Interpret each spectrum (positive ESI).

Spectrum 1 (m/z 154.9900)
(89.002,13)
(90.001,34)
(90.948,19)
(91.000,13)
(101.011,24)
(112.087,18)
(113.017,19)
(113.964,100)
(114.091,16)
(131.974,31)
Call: Probably not a sample metabolite as such: iron adduct ion, FeC4H7N2O+. (p = 0.91). Eluted at 2.3 min.

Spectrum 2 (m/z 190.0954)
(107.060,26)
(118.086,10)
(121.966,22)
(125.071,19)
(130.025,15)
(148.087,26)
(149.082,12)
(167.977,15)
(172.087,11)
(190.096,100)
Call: No formula scored well. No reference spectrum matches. Eluted at 2.3 min.

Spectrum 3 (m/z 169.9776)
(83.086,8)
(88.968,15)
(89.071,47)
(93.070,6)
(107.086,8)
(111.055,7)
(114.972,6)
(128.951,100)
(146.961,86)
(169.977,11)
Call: Likely metal adduct ion. (p = 0.53). Eluted at 2.2 min.

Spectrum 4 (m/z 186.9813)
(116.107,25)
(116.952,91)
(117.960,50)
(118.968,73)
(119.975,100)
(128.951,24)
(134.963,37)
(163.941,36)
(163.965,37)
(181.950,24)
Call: Likely inorganic or metal-containing ion. (p = 0.80). Eluted at 2.1 min.

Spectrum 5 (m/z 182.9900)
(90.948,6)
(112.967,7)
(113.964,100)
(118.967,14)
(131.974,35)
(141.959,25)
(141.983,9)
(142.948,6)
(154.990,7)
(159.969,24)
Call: Likely inorganic or metal-containing ion. (p = 0.80). Eluted at 2.3 min.

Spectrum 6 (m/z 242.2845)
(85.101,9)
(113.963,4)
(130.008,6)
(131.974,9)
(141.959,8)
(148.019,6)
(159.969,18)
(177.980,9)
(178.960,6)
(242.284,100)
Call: Tentative composition C16H36N+. Eluted at 2.2 min.

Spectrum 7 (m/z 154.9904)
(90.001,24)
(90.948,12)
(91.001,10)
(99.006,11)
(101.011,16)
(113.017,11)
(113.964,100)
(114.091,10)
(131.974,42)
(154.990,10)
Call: Probably not a sample metabolite as such: iron adduct ion, FeC4H7N2O+. (p = 0.91). Eluted at 2.2 min.

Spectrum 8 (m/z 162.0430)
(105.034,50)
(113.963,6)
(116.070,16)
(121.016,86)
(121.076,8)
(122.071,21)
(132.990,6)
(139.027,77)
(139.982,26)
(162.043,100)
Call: No formula scored well. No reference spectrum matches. Eluted at 2.3 min.

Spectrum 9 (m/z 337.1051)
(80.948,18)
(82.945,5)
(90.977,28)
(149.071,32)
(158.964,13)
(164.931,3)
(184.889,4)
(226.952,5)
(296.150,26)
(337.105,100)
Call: Tentative composition C18H18NaO5+. A better scan would help confirm this. Eluted at 2.2 min.

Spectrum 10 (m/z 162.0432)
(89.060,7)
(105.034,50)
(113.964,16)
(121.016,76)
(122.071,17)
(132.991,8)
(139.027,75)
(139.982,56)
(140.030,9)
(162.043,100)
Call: No formula scored well. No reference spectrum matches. Eluted at 2.2 min.

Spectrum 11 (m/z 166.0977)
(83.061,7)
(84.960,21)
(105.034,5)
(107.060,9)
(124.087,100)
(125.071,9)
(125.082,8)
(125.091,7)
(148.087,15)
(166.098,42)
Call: Likely formula C8H11N3O ([M+H]+, ion C8H12N3O+). (p = 0.86). Eluted at 2.3 min.
Peaks:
- 83.061: C4H7N2+ loss of C4H5NO
- 105.034: C7H5O+ loss of CH7N3
- 107.060: C6H7N2+ loss of C2H5NO
- 124.087: C6H10N3+ loss of C2H2O
- 125.071: C6H9N2O+ loss of C2H3N
- 148.087: C8H10N3+ loss of H2O
- 166.098: precursor
Structure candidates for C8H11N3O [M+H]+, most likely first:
- N-(2,4-diaminophenyl)acetamide, CC(=O)Nc1ccc(N)cc1N, p=8%
- CC(=O)Nc1cnc(C)nc1C (in silico), p=5%
- N-(2,5-dimethylpyrimidin-4-yl)acetamide, CC(=O)Nc1nc(C)ncc1C (in silico), p=3%
- not listed, p=84%

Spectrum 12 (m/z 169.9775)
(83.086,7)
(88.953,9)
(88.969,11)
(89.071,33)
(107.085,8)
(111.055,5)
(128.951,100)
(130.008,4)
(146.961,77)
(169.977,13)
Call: Likely metal adduct ion. (p = 0.53). Eluted at 2.1 min.

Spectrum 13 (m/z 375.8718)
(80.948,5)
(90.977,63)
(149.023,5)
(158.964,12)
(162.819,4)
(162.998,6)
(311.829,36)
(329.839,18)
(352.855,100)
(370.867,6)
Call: Likely inorganic or metal-containing ion. (p = 0.80). Eluted at 2.2 min.

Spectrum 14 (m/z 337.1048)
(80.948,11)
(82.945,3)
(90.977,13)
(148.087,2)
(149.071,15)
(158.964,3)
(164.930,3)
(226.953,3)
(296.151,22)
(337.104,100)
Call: Tentative composition C18H18NaO5+. A better scan would help confirm this. Eluted at 2.1 min.

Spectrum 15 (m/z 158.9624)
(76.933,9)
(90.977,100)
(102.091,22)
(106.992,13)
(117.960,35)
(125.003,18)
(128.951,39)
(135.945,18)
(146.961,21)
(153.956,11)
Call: Likely inorganic or metal-containing ion. (p = 0.80). Eluted at 2.2 min.

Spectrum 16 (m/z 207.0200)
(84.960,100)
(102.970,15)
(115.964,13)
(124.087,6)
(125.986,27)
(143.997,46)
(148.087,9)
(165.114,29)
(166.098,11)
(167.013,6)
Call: Probably not a sample metabolite as such: calcium adduct ion, CaC8H9NO3+. (p = 0.66). Eluted at 2.2 min.

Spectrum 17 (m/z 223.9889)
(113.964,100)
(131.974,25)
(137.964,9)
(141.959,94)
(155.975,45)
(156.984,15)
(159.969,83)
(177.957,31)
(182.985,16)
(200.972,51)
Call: Likely inorganic or metal-containing ion. (p = 0.80). Eluted at 2.2 min.

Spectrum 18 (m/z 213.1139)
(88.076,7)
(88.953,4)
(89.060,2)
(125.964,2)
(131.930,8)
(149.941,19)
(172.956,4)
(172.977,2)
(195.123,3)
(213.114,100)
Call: Likely inorganic or metal-containing ion. A better scan would help confirm this. (p = 0.78). Eluted at 2.2 min.

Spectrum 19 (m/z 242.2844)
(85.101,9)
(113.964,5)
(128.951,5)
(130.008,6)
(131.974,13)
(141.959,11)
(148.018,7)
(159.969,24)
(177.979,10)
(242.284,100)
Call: Tentative composition C16H36N+. Eluted at 2.1 min.

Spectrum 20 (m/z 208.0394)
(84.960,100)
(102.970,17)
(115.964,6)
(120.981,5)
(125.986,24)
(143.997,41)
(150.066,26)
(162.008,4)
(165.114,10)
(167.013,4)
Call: Probably not a sample metabolite as such: calcium adduct ion, CaC7H10N3O2+. (p = 0.80). Eluted at 2.1 min.

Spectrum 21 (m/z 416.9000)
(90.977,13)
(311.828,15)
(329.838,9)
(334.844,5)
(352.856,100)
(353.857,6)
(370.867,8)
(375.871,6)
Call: Likely inorganic or metal-containing ion. (p = 0.80). Eluted at 2.3 min.

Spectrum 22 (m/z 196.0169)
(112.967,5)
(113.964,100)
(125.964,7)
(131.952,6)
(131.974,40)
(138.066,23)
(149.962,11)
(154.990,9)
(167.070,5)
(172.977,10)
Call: Probably not a sample metabolite as such: iron adduct ion, FeC6H10N3O+. (p = 0.83). Eluted at 2.1 min.

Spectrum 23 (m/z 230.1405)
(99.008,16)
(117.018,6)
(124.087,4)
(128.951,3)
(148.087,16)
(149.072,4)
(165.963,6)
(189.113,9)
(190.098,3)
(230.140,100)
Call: Ion formula C12H16N5+; adduct and structure open. A better scan would help confirm this. Eluted at 2.1 min.

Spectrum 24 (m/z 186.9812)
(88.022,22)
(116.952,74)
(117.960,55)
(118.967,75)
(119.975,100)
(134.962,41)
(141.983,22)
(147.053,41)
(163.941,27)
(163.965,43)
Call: Likely inorganic or metal-containing ion. (p = 0.80). Eluted at 2.2 min.

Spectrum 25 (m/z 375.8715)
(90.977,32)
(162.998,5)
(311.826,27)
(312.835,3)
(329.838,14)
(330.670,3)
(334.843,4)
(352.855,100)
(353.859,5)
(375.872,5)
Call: Likely inorganic or metal-containing ion. (p = 0.80). Eluted at 2.1 min.

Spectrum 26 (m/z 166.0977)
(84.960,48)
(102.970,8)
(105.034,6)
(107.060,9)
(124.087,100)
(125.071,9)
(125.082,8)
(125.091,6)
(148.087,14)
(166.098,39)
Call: Likely formula C8H11N3O ([M+H]+, ion C8H12N3O+). (p = 0.87). Eluted at 2.2 min.
Peaks:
- 105.034: C7H5O+ loss of CH7N3
- 107.060: C6H7N2+ loss of C2H5NO
- 124.087: C6H10N3+ loss of C2H2O
- 125.071: C6H9N2O+ loss of C2H3N
- 148.087: C8H10N3+ loss of H2O
- 166.098: precursor
Structure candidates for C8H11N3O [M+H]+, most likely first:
- N-(2,4-diaminophenyl)acetamide, CC(=O)Nc1ccc(N)cc1N, p=8%
- CC(=O)Nc1cnc(C)nc1C (in silico), p=5%
- N-(2,5-dimethylpyrimidin-4-yl)acetamide, CC(=O)Nc1nc(C)ncc1C (in silico), p=3%
- not listed, p=84%

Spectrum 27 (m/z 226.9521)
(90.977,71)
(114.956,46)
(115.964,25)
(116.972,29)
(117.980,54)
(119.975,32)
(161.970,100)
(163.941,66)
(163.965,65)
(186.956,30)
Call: Likely inorganic or metal-containing ion. (p = 0.80). Eluted at 2.1 min.

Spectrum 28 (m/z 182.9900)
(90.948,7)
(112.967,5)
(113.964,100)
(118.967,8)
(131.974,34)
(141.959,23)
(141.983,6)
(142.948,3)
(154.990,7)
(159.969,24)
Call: Likely inorganic or metal-containing ion. (p = 0.80). Eluted at 2.2 min.

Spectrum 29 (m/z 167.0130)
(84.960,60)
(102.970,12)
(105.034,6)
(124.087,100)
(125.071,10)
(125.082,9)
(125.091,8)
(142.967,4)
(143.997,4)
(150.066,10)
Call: Probably not a sample metabolite as such: calcium adduct ion, CaC5H7N2O2+. (p = 0.89). Eluted at 2.2 min.

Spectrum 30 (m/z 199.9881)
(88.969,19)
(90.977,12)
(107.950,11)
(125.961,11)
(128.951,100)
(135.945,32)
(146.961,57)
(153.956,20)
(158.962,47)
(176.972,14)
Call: Likely inorganic or metal-containing ion. (p = 0.80). Eluted at 2.2 min.

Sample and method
Mass spectrometer: Q Exactive
Run type: blank
Title: ONR RatStudy
